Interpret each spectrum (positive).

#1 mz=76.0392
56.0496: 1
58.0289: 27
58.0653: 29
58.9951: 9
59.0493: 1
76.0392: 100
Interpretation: C2H6NO2+; most likely C2H5NO2 as [M+H]+. No structure assigned. Observed at 1.0 min.

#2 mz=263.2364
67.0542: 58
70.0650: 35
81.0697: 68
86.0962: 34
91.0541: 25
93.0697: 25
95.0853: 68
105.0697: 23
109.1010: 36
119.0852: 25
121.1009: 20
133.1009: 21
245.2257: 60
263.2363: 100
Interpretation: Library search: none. No formula scored well. Neutral losses: H2O to 245.2257. Fragments with one fitting formula: 133.1009 C10H13+, 121.1009 C9H13+, 119.0852 C9H11+, 109.1010 C8H13+, 105.0697 C8H9+, 95.0853 C7H11+, 93.0697 C7H9+, 91.0541 C7H7+, 81.0697 C6H9+, 67.0542 C5H7+. Commonly read as 91.0541 (benzyl or tropylium), though other structures fit. Observed at 1.1 min.

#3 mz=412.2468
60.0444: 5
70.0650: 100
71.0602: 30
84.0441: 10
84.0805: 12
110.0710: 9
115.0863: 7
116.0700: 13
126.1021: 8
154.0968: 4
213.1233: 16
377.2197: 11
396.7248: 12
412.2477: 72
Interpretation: Ion formula probably C25H34NO4+. This spectrum alone may not be enough to confirm it. Estimated probability 0.57. Observed at 1.1 min.
Fragment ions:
- m/z 412.2477 C25H34NO4+ (precursor)
- m/z 116.0700 C5H10NO2+
- m/z 84.0805 C5H10N+
- m/z 84.0441 C4H6NO+
- m/z 70.0650 C4H8N+
- m/z 60.0444 C2H6NO+

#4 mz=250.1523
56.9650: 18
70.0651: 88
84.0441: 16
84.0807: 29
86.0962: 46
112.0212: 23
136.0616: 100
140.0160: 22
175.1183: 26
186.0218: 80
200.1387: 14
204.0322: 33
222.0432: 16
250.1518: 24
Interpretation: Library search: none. No formula scored well. Fragments with one fitting formula: 86.0962 C5H12N+, 84.0807 C5H10N+, 84.0441 C4H6NO+, 70.0651 C4H8N+. Commonly read as 86.0962 (leucine or isoleucine immonium), 84.0807 (lysine or pipecolate immonium), 84.0441 (glutamate or glutamine fragment), though other structures fit. Observed at 1.1 min.

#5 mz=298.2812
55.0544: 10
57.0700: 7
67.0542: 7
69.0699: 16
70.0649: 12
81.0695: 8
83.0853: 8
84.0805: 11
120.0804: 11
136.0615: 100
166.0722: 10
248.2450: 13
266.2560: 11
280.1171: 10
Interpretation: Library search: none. No formula scored well. Neutral losses: CH4O to 266.2560. Fragments with one fitting formula: 84.0805 C5H10N+, 83.0853 C6H11+, 81.0695 C6H9+, 70.0649 C4H8N+, 69.0699 C5H9+, 67.0542 C5H7+, 57.0700 C4H9+, 55.0544 C4H7+. Observed at 1.1 min.

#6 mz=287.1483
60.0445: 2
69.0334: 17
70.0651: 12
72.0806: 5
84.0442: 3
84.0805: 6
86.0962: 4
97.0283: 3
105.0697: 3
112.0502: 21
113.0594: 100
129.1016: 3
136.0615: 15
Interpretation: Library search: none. Tentative formulas, best first: C15H19N4O2+ 0.20. Fragments with one fitting formula: 136.0615 C5H6N5+, 113.0594 C6H9O2+, 112.0502 C4H6N3O+, 84.0805 C5H10N+, 70.0651 C4H8N+, 69.0334 C4H5O+. Observed at 1.1 min.

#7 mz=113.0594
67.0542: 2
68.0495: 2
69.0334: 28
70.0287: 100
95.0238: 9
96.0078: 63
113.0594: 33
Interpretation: Ion formula probably C6H9O2+. May be an in-source fragment. Observed at 1.1 min.

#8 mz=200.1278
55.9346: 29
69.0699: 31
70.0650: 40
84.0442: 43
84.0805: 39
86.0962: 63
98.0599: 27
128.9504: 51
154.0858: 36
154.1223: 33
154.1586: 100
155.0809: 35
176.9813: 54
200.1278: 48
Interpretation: The ion is C10H18NO3+. A better scan would help confirm this. Estimated probability 0.97. Observed at 1.1 min.
Fragment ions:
- m/z 200.1278 C10H18NO3+ (precursor)
- m/z 154.1223 C9H16NO+ loss of CH2O2
- m/z 154.0858 C8H12NO2+ loss of C2H6O
- m/z 98.0599 C5H8NO+
- m/z 86.0962 C5H12N+
- m/z 84.0805 C5H10N+
- m/z 84.0442 C4H6NO+
- m/z 70.0650 C4H8N+
- m/z 69.0699 C5H9+

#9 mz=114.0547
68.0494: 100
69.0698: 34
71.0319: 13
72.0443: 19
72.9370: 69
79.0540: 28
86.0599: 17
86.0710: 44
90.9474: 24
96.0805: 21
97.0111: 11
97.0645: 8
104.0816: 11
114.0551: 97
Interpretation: C5H8NO2+; most likely C5H7NO2 as [M+H]+. No structure assigned. Observed at 1.2 min.

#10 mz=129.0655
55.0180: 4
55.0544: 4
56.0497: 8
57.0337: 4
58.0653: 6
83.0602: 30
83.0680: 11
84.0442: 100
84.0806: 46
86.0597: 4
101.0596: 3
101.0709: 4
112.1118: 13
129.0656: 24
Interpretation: Likely Glutamine, NC(=O)CCC(N)C(=O)O or a close isomer (C5H10N2O3, [M+H-H2O]+). Likely class: Carboxylic acids and derivatives. Estimated probability 0.82. Observed at 1.2 min.
Fragment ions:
- m/z 129.0656 C5H9N2O2+ (precursor)
- m/z 101.0709 C4H9N2O+ loss of CO
- m/z 84.0442 C4H6NO+ loss of CH3NO
- m/z 83.0602 C4H7N2+ loss of CH2O2
- m/z 58.0653 C3H8N+ loss of C2HNO2
- m/z 57.0337 C3H5O+ loss of C2H4N2O
- m/z 56.0497 C3H6N+ loss of C2H3NO2
Structure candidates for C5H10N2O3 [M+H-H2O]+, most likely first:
- Glutamine, NC(=O)CCC(N)C(=O)O, p=0.48
- none of these, p=0.52

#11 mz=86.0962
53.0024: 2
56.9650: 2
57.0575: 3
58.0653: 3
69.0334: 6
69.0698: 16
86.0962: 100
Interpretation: C5H12N+; most likely C5H11N as [M+H]+. No structure assigned. Estimated probability 0.79. Observed at 1.2 min.
Fragment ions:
- m/z 86.0962 C5H12N+ (precursor)
- m/z 69.0698 C5H9+ loss of NH3
- m/z 58.0653 C3H8N+ loss of C2H4
Structure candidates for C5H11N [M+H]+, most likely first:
- pentan-2-imine, CCCC(C)=N, p=0.05
- Piperidine, C1CCNCC1, p=0.05
- none of these, p=0.90

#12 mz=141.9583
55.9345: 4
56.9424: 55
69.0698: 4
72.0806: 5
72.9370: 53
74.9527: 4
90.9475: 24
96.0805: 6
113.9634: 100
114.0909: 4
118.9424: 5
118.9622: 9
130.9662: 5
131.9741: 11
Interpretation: Likely inorganic or metal-containing ion. Estimated probability 0.80. Observed at 1.2 min.

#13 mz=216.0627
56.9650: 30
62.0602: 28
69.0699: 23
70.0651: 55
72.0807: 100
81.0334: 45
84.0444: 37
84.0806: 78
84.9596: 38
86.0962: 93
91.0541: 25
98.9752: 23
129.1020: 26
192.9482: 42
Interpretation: Ion formula probably C10H11NNaO3+. This ion alone may not settle the call. Observed at 1.2 min.

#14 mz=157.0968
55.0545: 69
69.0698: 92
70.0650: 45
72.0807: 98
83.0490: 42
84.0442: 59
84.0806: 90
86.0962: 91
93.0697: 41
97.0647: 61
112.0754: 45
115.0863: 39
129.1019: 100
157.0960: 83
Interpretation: C7H13N2O2+; most likely C7H12N2O2 as [M+H]+. No structure assigned. Estimated probability 0.84. Observed at 1.3 min.
Fragment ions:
- m/z 157.0960 C7H13N2O2+ (precursor)
- m/z 129.1019 C6H13N2O+ loss of CO
- m/z 115.0863 C5H11N2O+ loss of C2H2O
- m/z 112.0754 C6H10NO+ loss of CH3NO
- m/z 97.0647 C6H9O+ loss of CH4N2O
- m/z 86.0962 C5H12N+ loss of C2HNO2
- m/z 84.0806 C5H10N+ loss of C2H3NO2
- m/z 84.0442 C4H6NO+ loss of C3H7NO
- m/z 83.0490 C5H7O+ loss of C2H6N2O
- m/z 72.0807 C4H10N+ loss of C3H3NO2
- m/z 70.0650 C4H8N+ loss of C3H5NO2
- m/z 69.0698 C5H9+ loss of C2H4N2O2
- m/z 55.0545 C4H7+

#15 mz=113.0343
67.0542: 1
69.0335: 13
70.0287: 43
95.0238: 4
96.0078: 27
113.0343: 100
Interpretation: [M+H]+ of C4H4N2O2; a weak lead is Uracil, O=c1cc[nH]c(=O)[nH]1 or something close to it. Likely class: Diazines. Estimated probability 0.58. Observed at 1.3 min.
Fragment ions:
- m/z 113.0343 C4H5N2O2+ (precursor)
- m/z 96.0078 C4H2NO2+ loss of NH3
- m/z 95.0238 C4H3N2O+ loss of H2O
- m/z 70.0287 C3H4NO+ loss of HNCO
Structure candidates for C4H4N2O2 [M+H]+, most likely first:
- Uracil, O=c1cc[nH]c(=O)[nH]1, p=0.40
- none of these, p=0.60

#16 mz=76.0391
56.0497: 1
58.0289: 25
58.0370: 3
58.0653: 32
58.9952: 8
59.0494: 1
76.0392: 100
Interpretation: C2H6NO2+; most likely C2H5NO2 as [M+H]+. No structure assigned. Observed at 1.3 min.

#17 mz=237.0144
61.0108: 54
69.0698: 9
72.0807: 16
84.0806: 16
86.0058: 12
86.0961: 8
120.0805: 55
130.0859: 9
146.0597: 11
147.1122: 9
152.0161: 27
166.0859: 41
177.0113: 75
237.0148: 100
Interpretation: Tentatively 2-(4,5-dihydro-1,3-thiazol-2-yl)-1,3-benzothiazol-6-ol, Oc1ccc2nc(C3=NCCS3)sc2c1 (C10H8N2OS2, [M+H]+). Likely class: Benzothiazoles. Estimated probability 0.54. Observed at 1.3 min.
Fragment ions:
- m/z 237.0148 C10H9N2OS2+ (precursor)
- m/z 177.0113 C8H5N2OS+ loss of C2H4S
- m/z 152.0161 C7H6NOS+ loss of C3H3NS
- m/z 146.0597 C9H8NO+ loss of CHNS2
- m/z 86.0058 C3H4NS+
- m/z 61.0108 C2H5S+
Structure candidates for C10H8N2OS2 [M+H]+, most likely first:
- 2-(4,5-dihydro-1,3-thiazol-2-yl)-1,3-benzothiazol-6-ol, Oc1ccc2nc(C3=NCCS3)sc2c1, p=0.54
- 2-(4,5-dihydro-1,3-thiazol-2-yl)-1,2-benzothiazol-3-one, O=c1c2ccccc2sn1C1=NCCS1, p=0.07
- 2-(4,5-dihydro-1,3-thiazol-2-yl)-1,3-benzothiazol-4-ol, Oc1cccc2sc(C3=NCCS3)nc12, p=0.03
- none of these, p=0.36

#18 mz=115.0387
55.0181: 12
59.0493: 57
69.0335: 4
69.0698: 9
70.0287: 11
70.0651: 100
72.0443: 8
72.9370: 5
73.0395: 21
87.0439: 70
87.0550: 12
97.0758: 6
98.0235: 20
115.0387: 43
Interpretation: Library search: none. No formula scored well. Neutral losses: CO to 87.0439, C2H4O2 to 55.0181. Fragments with one fitting formula: 87.0439 C4H7O2+, 73.0395 C2H5N2O+, 70.0287 C3H4NO+, 59.0493 C3H7O+, 55.0181 C3H3O+. Observed at 1.3 min.

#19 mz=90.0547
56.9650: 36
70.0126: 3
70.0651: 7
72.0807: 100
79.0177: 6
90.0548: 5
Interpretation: The ion is C3H8NO2+. Much of the strong signal is not assigned to this ion. Observed at 1.3 min.

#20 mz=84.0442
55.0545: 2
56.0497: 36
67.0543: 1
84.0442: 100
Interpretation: C4H6NO+; most likely C4H5NO as [M+H]+. No structure assigned. Estimated probability 0.80. Observed at 1.3 min.
Fragment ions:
- m/z 84.0442 C4H6NO+ (precursor)
- m/z 56.0497 C3H6N+ loss of CO

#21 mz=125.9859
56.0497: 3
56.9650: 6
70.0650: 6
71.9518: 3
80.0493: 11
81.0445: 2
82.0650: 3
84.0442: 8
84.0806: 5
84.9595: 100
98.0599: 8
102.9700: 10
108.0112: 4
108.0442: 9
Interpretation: Reads as calcium adduct ion (CaC3H4NO2+). Estimated probability 0.65. Observed at 1.3 min.

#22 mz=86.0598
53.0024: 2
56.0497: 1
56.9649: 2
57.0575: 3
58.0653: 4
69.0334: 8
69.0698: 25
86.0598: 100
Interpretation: C4H8NO+; most likely C4H7NO as [M+H]+. No structure assigned. Observed at 1.3 min.

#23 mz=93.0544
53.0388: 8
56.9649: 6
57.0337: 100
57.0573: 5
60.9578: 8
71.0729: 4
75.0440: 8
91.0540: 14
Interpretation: Likely Glycerol, OCC(O)CO (C3H8O3, [M+H]+). Likely class: Organooxygen compounds. Estimated probability 0.79. Observed at 1.3 min.
Fragment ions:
- m/z 75.0440 C3H7O2+ loss of H2O
- m/z 57.0337 C3H5O+ loss of 2 H2O
Structure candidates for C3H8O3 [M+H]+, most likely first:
- Glycerol, OCC(O)CO, p=0.79
- none of these, p=0.21

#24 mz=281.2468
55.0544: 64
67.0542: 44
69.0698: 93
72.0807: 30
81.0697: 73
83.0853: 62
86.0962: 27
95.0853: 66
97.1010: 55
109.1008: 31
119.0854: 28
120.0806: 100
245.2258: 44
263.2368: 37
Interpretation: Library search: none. No formula scored well. Neutral losses: H2O to 263.2368, 2 H2O to 245.2258. Fragments with one fitting formula: 109.1008 C8H13+, 97.1010 C7H13+, 95.0853 C7H11+, 83.0853 C6H11+, 81.0697 C6H9+, 72.0807 C4H10N+, 69.0698 C5H9+, 67.0542 C5H7+, 55.0544 C4H7+. Observed at 1.3 min.

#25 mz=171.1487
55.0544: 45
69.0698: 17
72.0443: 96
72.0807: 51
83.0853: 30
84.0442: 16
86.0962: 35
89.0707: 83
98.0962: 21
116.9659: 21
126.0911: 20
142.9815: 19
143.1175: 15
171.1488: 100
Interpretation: C9H19N2O+; most likely C9H18N2O as [M+H]+. No structure assigned. Estimated probability 0.89. Observed at 1.4 min.
Fragment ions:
- m/z 171.1488 C9H19N2O+ (precursor)
- m/z 143.1175 C7H15N2O+ loss of C2H4
- m/z 126.0911 C7H12NO+ loss of C2H7N
- m/z 98.0962 C6H12N+ loss of C3H7NO
- m/z 89.0707 C3H9N2O+ loss of C6H10
- m/z 86.0962 C5H12N+ loss of C4H7NO
- m/z 84.0442 C4H6NO+ loss of C5H13N
- m/z 83.0853 C6H11+ loss of C3H8N2O
- m/z 72.0807 C4H10N+ loss of C5H9NO
- m/z 72.0443 C3H6NO+ loss of C6H13N
- m/z 69.0698 C5H9+
- m/z 55.0544 C4H7+
Structure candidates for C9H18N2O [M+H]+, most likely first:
- 3-Cyclohexyl-1,1-dimethylurea, CN(C)C(=O)NC1CCCCC1, p=0.15
- [(E)-hex-2-enyl] N,N-dimethylcarbamimidate, CCCC=CCOC(=N)N(C)C, p=0.04
- none of these, p=0.81

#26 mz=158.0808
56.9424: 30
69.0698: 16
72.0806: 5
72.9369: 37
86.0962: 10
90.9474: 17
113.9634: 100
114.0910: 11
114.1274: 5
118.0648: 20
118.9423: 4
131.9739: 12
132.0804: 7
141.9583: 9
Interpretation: The ion is C7H12NO3+. A better scan would help confirm this. Much of the strong signal is not assigned to this ion. Observed at 1.4 min.

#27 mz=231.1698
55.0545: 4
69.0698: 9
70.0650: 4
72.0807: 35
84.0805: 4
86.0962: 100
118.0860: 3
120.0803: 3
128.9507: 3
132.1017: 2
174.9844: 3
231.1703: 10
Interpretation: [M+H]+ of C11H22N2O3; a weak lead is H-Ile-Val-OH, CCC(C)C(N)C(=O)NC(C(=O)O)C(C)C or something close to it. Likely class: Carboxylic acids and derivatives. Estimated probability 0.51. Observed at 1.4 min.
Fragment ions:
- m/z 231.1703 C11H23N2O3+ (precursor)
- m/z 86.0962 C5H12N+
- m/z 72.0807 C4H10N+
- m/z 70.0650 C4H8N+
- m/z 69.0698 C5H9+
Structure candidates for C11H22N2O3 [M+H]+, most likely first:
- H-Ile-Val-OH, CCC(C)C(N)C(=O)NC(C(=O)O)C(C)C, p=0.51
- Leucylvaline, CC(C)CC(N)C(=O)NC(C(=O)O)C(C)C, p=0.06
- none of these, p=0.43

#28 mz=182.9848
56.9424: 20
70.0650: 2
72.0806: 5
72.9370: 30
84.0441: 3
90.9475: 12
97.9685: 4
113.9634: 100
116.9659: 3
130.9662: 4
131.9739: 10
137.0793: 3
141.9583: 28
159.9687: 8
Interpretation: Likely inorganic or metal-containing ion. Estimated probability 0.80. Observed at 1.4 min.

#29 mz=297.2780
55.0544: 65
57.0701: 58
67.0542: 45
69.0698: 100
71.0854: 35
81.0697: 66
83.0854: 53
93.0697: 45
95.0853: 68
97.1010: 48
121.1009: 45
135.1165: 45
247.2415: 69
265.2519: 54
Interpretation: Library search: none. No formula scored well. Neutral losses: CH4O to 265.2519. Fragments with one fitting formula: 97.1010 C7H13+, 95.0853 C7H11+, 93.0697 C7H9+, 83.0854 C6H11+, 81.0697 C6H9+, 71.0854 C5H11+, 69.0698 C5H9+, 67.0542 C5H7+, 57.0701 C4H9+, 55.0544 C4H7+. Observed at 1.4 min.

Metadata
Organism: Mus musculus
Acquired on: Q Exactive
Study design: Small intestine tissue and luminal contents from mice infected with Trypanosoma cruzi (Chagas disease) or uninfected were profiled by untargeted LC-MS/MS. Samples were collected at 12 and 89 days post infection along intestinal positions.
Material: small intestine tissue
Method: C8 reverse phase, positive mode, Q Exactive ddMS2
Setting: ileum
Health: Chagas disease
Time: 12 days post infection
Treatment: Trypanosoma cruzi infection
Distance from anus: 15 cm
Dataset: Mice GIMap Small-Intestine Positive
